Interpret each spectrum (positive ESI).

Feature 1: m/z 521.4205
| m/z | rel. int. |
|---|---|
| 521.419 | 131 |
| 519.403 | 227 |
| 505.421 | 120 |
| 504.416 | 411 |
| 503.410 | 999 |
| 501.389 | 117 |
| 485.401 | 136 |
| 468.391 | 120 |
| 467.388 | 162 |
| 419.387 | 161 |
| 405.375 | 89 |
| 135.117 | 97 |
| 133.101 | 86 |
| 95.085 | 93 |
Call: Ion C32H57O5+, likely [M+H]+ of C32H56O5; structure open. (p = 0.72). Elutes at 11.3 min.
Peak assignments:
  m/z 95.085 C7H11+
  m/z 133.101 C10H13+
  m/z 135.117 C10H15+
  m/z 419.387 C28H51O2+
  m/z 467.388 C32H51O2+ loss of 3 H2O
  m/z 503.410 C32H55O4+ loss of H2O
  m/z 521.419 C32H57O5+ precursor

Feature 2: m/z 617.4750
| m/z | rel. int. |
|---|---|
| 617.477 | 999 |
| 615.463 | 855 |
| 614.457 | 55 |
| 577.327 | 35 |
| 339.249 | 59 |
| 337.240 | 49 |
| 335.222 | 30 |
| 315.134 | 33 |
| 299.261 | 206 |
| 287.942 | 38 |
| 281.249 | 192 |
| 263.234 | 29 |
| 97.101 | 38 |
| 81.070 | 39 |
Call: Best ion formula, uncertain: C36H66NaO6+. This scan alone may not settle the call. Elutes at 11.3 min.

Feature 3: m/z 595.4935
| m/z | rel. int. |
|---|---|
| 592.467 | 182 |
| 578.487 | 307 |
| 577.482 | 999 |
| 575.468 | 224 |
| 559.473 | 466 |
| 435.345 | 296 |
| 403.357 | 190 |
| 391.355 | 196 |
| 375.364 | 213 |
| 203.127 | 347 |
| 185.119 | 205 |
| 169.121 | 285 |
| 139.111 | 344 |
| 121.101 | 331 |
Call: Best ion formula, uncertain: C36H67O6+. (p = 0.85). Elutes at 11.3 min.
Peak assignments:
  m/z 121.101 C9H13+
  m/z 139.111 C9H15O+
  m/z 169.121 C10H17O2+
  m/z 203.127 C10H19O4+
  m/z 403.357 C27H47O2+
  m/z 435.345 C27H47O4+
  m/z 577.482 C36H65O5+ loss of H2O

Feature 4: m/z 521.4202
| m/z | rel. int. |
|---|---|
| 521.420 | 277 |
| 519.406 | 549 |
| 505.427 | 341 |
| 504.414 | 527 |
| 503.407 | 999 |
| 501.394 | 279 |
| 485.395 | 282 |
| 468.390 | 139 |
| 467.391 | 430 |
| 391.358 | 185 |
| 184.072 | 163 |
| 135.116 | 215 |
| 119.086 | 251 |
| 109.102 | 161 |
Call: Best ion formula, uncertain: C32H57O5+. Elutes at 11.3 min.

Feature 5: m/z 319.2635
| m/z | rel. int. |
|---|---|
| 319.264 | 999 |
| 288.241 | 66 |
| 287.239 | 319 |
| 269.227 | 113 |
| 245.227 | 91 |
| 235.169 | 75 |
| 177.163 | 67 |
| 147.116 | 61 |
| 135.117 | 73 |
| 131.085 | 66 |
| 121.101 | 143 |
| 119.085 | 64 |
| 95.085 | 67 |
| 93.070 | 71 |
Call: Tentatively the lipid FA 20:4 methyl ester (C21H34O2, [M+H]+). (p = 0.55). Elutes at 11.3 min.
Peak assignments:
  m/z 93.070 C7H9+
  m/z 95.085 C7H11+
  m/z 119.085 C9H11+
  m/z 121.101 C9H13+
  m/z 131.085 C10H11+
  m/z 135.117 C10H15+
  m/z 147.116 C11H15+
  m/z 177.163 C13H21+
  m/z 235.169 C15H23O2+ loss of C6H12
  m/z 269.227 C20H29+ loss of CH6O2
  m/z 319.264 C21H35O2+ precursor

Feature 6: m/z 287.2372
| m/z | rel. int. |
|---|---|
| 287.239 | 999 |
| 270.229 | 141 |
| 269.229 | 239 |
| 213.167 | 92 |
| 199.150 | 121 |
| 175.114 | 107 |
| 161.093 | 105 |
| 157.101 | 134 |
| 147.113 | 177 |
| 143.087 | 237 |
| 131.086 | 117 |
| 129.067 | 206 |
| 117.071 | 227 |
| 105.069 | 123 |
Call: Fragments with one fitting formula: 157.101 C12H13+, 131.086 C10H11+. No formula scored well. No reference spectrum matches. Elutes at 11.3 min.

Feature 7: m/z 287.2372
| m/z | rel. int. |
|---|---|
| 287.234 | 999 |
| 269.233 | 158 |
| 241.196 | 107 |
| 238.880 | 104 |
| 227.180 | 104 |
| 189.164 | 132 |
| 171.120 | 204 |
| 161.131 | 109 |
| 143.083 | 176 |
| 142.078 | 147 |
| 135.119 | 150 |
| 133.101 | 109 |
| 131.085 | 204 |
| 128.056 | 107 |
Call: Fragments with one fitting formula: 133.101 C10H13+, 131.085 C10H11+. No formula scored well. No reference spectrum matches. Elutes at 11.4 min.

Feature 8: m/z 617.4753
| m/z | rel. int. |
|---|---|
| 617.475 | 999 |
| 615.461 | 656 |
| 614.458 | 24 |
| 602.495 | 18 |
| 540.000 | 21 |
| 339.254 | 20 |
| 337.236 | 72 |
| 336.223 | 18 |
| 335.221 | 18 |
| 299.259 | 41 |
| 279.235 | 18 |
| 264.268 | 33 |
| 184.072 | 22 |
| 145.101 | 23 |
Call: Best ion formula, uncertain: C36H66NaO6+. This scan alone may not settle the call. Elutes at 11.4 min.

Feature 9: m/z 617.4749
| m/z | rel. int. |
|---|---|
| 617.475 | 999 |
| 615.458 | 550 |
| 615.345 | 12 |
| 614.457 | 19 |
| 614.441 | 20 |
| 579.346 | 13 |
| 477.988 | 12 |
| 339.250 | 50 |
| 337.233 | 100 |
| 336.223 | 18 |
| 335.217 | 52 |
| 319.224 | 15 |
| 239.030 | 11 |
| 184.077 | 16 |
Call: Best ion formula, uncertain: C36H66NaO6+. Elutes at 11.4 min.

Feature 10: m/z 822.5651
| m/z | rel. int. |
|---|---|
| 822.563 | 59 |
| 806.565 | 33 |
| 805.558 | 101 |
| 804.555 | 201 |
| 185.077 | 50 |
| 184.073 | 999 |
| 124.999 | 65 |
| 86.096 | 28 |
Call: Probably PC 38:6;O, C46H80NO9P, as [M+H]+. (p = 0.90). Elutes at 11.4 min.
Peak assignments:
  m/z 124.999 C2H6O4P+
  m/z 184.073 C5H15NO4P+
  m/z 804.555 C46H79NO8P+ loss of H2O
  m/z 805.558 C46H80NO8P+•
  m/z 822.563 C46H81NO9P+ precursor

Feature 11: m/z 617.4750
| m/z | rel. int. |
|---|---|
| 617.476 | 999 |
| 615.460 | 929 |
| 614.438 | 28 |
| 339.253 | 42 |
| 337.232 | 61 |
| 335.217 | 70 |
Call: Ion C36H66NaO6+, likely [M+Na]+ of C36H66O6; structure open. Elutes at 11.4 min.

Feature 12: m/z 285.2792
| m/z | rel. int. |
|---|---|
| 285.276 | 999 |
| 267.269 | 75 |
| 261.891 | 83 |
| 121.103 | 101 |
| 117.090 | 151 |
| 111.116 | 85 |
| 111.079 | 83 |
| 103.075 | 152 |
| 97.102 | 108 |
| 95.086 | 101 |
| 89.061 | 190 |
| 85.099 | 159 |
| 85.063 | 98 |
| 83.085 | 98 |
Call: Mass differences fit H2O to 267.269. Fragments with one fitting formula: 103.075 C5H11O2+. No formula scored well. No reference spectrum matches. Elutes at 11.4 min.

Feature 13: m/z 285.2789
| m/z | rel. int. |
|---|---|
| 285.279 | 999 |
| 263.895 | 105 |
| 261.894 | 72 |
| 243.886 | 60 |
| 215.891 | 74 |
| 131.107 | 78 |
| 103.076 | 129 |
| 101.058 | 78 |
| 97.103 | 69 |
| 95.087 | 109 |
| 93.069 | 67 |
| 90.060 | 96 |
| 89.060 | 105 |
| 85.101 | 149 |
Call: Ion formula C18H37O2+; adduct and structure open. Elutes at 11.4 min.

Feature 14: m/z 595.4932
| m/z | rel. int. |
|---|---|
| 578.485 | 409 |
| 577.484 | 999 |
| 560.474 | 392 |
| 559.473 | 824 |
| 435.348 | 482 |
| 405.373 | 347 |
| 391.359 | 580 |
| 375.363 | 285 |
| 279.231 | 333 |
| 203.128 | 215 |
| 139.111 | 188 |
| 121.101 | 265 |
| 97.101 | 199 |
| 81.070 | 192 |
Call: Best ion formula, uncertain: C36H67O6+. Elutes at 11.5 min.

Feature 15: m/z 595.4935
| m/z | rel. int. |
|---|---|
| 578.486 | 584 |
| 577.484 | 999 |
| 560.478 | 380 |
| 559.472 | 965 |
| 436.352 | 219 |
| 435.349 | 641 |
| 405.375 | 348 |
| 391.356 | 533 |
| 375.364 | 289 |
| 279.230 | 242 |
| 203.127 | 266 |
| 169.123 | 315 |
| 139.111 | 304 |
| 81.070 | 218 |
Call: Ion formula C36H67O6+; adduct and structure open. (p = 0.91). Elutes at 11.5 min.
Peak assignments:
  m/z 81.070 C6H9+
  m/z 139.111 C9H15O+
  m/z 169.123 C10H17O2+
  m/z 203.127 C10H19O4+
  m/z 391.356 C26H47O2+
  m/z 559.472 C36H63O4+ loss of 2 H2O

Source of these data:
Organism or sample type: Homo sapiens
Instrument: maXis 4G
Preparation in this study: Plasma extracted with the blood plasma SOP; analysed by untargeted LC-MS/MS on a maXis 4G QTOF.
Clinical group: healthy
Material: blood plasma
Study: Nobel twin study blood plasma
